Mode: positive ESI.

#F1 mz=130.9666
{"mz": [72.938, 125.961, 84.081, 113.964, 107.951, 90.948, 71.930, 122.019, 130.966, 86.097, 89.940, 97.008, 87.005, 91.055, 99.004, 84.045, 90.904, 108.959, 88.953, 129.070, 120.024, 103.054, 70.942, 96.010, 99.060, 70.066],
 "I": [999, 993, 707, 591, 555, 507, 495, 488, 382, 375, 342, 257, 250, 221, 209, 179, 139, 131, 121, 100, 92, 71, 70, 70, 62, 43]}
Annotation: Reads as inorganic or metal-containing ion. (p = 0.80). It comes off at 175 s.

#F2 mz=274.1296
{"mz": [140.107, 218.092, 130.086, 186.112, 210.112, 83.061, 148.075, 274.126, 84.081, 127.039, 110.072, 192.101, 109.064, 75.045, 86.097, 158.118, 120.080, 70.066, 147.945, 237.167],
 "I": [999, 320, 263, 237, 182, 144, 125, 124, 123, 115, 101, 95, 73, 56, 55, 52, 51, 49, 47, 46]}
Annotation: Tentative formulas, best first: C13H16N5O2+ 0.64. If right, neutral C13H15N5O2, [M+H]+. Under C13H16N5O2+: fragments: 218.092 C11H12N3O2+, 130.086 C6H12NO2+. It comes off at 180 s.

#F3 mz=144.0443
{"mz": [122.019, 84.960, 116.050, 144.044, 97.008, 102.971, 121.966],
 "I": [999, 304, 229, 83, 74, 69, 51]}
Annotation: Precursor loses CO to 116.050. Ion formula probably C9H6NO+. A better scan would help confirm this. Much of the strong signal is not assigned to this ion. It comes off at 183 s.

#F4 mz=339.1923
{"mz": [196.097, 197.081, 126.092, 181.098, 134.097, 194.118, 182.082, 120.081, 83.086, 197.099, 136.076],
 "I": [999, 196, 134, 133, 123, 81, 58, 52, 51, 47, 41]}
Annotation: Fragments with one fitting formula: 134.097 C9H12N+, 126.092 C7H12NO+, 120.081 C8H10N+, 83.086 C6H11+. Tentative formulas, best first: C17H27N2O5+ 0.08. It comes off at 168 s.

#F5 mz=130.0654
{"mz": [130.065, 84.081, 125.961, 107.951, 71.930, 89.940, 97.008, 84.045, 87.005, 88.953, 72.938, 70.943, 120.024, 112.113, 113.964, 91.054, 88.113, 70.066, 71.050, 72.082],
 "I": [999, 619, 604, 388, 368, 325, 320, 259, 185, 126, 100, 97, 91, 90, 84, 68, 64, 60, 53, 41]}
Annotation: Ion formula probably C9H8N+. Much of the strong signal is not assigned to this ion. It comes off at 171 s.

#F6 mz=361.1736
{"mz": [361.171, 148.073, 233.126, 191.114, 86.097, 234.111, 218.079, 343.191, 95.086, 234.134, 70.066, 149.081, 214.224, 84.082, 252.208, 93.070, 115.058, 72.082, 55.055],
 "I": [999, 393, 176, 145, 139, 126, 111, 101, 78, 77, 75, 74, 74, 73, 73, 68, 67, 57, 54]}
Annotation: Fragments with one fitting formula: 95.086 C7H11+, 93.070 C7H9+, 86.097 C5H12N+. It comes off at 178 s.

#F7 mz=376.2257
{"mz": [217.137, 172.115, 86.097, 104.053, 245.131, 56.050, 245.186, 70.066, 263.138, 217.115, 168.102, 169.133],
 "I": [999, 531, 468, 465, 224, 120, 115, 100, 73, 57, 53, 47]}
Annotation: C17H34N3O4S+; most likely C17H33N3O4S as [M+H]+. No structure assigned. Class: Carboxylic acids and derivatives. A better scan would help confirm this. (p = 0.90). It comes off at 187 s.

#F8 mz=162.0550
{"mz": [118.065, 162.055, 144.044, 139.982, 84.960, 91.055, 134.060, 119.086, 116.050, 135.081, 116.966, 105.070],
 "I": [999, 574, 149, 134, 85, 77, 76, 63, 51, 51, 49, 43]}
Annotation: Precursor loses H2O to 144.044, CO2 to 118.065. Fragment formulas: 144.044 C9H6NO+, 134.060 C8H8NO+, 118.065 C8H8N+, 116.050 C8H6N+, 91.055 C7H7+. Tentatively Indole-3-carboxylic acid, O=C(O)c1c[nH]c2ccccc12 or a related isomer (C9H7NO2, [M+H]+). Class: Indoles and derivatives. (p = 0.52). It comes off at 178 s.

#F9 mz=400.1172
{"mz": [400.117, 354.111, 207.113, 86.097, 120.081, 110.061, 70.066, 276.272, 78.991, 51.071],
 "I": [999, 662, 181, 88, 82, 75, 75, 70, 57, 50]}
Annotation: Precursor loses CH2O2 to 354.111. Ion formula probably C24H18NO5+. A better scan would help confirm this. It comes off at 187 s.

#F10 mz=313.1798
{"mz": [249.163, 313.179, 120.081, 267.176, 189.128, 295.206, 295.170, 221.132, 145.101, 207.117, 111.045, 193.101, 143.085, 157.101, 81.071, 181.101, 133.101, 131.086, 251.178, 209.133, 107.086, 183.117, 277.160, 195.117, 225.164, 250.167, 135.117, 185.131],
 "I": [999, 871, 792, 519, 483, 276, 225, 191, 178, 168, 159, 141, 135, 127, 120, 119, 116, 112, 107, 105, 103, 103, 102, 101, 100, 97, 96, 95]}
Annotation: Precursor loses H2O to 295.170, 2 H2O to 277.160, CH2O2 to 267.176, CH2O2 + H2O to 249.163. Fragments with one fitting formula: 157.101 C12H13+, 145.101 C11H13+, 143.085 C11H11+, 120.081 C8H10N+, 111.045 C6H7O2+. It comes off at 175 s.

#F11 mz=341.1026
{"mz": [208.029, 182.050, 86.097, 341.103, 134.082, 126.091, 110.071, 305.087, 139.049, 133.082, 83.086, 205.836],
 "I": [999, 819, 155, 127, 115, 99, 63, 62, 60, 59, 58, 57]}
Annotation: Tentative formulas, best first: C12H17N6O4S+ 0.59. If right, neutral C12H16N6O4S, [M+H]+. Under C12H17N6O4S+: fragment formulas: 208.029 C7H6N5OS+, 182.050 C6H8N5S+. It comes off at 173 s.

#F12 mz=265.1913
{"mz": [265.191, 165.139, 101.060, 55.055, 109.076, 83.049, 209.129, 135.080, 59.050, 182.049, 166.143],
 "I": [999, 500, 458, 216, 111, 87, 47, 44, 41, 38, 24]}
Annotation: Fragments: 165.139 C10H17N2+, 101.060 C5H9O2+. Ion formula probably C15H25N2O2+. (p = 0.63). It comes off at 177 s.

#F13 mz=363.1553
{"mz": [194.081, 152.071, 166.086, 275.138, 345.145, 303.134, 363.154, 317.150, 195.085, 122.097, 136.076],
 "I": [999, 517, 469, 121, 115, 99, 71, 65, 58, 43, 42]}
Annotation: Precursor loses H2O to 345.145. Assigned ions: 345.145 C18H21N2O5+, 303.134 C16H19N2O4+, 275.138 C15H19N2O3+, 194.081 C10H12NO3+, 166.086 C9H12NO2+, 152.071 C8H10NO2+. Ion formula probably C18H23N2O6+. (p = 0.50). It comes off at 173 s.

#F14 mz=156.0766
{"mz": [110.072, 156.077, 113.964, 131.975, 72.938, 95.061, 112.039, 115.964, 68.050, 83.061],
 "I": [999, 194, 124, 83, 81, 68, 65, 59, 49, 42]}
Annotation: Precursor loses CH2O2 to 110.072. Fragment formulas: 112.039 C5H6NO2+, 110.072 C5H8N3+, 95.061 C5H7N2+, 68.050 C4H6N+. [M+H]+ of C6H9N3O2; best candidate, uncertain: histidine, NC(Cc1c[nH]cn1)C(=O)O. Class: Carboxylic acids and derivatives. (p = 0.52). It comes off at 184 s.
Candidates for C6H9N3O2 [M+H]+, with the chance of each: 52% histidine, NC(Cc1c[nH]cn1)C(=O)O | 48% not listed

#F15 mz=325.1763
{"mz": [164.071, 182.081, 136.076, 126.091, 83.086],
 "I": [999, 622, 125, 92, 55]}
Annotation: Ion formula probably C16H25N2O5+. The call may need more than this one scan. (p = 0.57). It comes off at 169 s.

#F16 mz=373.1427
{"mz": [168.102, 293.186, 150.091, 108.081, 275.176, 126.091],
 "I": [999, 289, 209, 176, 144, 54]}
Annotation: Precursor loses SO3 to 293.186. Tentative formulas, best first: C16H25N2O6S+ 0.64. If right, neutral C16H24N2O6S, [M+H]+. Under C16H25N2O6S+: main product ions: 293.186 C16H25N2O3+, 168.102 C9H14NO2+, 150.091 C9H12NO+, 108.081 C7H10N+. It comes off at 188 s.

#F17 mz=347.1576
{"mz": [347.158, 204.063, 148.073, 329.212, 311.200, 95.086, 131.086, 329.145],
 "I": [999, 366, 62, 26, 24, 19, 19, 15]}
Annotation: Fragments with one fitting formula: 131.086 C10H11+. Tentative formulas, best first: C16H24N2NaO5+ 0.23. It comes off at 188 s.

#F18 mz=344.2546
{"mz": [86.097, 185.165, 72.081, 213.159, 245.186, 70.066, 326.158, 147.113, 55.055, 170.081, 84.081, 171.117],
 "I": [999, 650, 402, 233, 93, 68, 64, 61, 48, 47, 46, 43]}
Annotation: Tentatively Val-Leu-Ile, CCC(C)C(NC(=O)C(CC(C)C)NC(=O)C(N)C(C)C)C(=O)O or a related isomer (C17H33N3O4, [M+H]+). Class: Polypeptides. (p = 0.52). It comes off at 168 s.
Candidates for C17H33N3O4 [M+H]+, with the chance of each: 6% Val-Ile-Ile, CCC(C)C(NC(=O)C(NC(=O)C(N)C(C)C)C(C)CC)C(=O)O | 4% Val-Ile-Leu, CCC(C)C(NC(=O)C(N)C(C)C)C(=O)NC(CC(C)C)C(=O)O | 3% Val-Leu-Ile, CCC(C)C(NC(=O)C(CC(C)C)NC(=O)C(N)C(C)C)C(=O)O | 87% not listed

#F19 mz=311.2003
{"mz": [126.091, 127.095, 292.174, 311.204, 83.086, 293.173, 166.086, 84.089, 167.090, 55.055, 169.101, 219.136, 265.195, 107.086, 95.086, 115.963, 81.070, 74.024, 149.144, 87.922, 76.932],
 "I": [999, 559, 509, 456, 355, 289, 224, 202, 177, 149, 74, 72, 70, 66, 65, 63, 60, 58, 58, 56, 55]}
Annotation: Ion formula probably C21H27O2+. A better scan would help confirm this. Much of the strong signal is not assigned to this ion. It comes off at 185 s.

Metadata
Source: Rattus norvegicus
Mass spectrometer: Q Exactive
Study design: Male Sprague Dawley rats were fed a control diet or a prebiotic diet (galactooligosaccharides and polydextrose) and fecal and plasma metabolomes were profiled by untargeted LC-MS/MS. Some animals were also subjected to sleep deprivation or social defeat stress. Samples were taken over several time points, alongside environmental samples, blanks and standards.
This injection: method: C18 reverse phase, positive mode, Q Exactive; sleep: ad libitum; time: time point 3; strain: Sprague Dawley; latitude and longitude as deposited: 42.06 N, 87.67 W; extract: methanol-water methanol-water (1:1); material: feces; treatment: prebiotic diet (GOS and polydextrose)
Dataset: ONR Primary - Stool and Plasma
Keywords: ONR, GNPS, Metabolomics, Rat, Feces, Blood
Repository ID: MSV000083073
